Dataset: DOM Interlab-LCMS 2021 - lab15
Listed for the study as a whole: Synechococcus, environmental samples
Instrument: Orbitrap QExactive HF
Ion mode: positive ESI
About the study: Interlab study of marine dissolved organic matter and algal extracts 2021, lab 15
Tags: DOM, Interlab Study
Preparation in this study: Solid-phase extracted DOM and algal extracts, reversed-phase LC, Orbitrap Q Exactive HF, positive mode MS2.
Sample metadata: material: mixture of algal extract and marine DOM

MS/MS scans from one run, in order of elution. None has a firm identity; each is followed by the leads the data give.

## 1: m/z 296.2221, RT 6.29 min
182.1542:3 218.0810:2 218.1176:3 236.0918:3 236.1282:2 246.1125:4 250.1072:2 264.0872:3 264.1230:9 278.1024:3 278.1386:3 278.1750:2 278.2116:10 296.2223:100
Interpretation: Composition C17H30NO3+; not identified further.

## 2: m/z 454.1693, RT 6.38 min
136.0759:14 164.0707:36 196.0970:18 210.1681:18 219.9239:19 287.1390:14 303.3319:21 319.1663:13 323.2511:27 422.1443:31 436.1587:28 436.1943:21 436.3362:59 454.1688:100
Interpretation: Neutral losses: H2O to 436.1587, CH4O to 422.1443. Small ions: 136.0759 C8H10NO+. Commonly read as 136.0759 (tyrosine immonium), though other structures fit. No confident formula. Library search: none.

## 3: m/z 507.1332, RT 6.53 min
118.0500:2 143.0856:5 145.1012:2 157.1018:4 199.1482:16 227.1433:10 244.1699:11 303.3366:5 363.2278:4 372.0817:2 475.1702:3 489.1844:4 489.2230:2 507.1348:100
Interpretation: Small ions: 157.1018 C12H13+, 145.1012 C11H13+, 143.0856 C11H11+, 118.0500 C4H8NO3+. No confident formula. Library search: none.
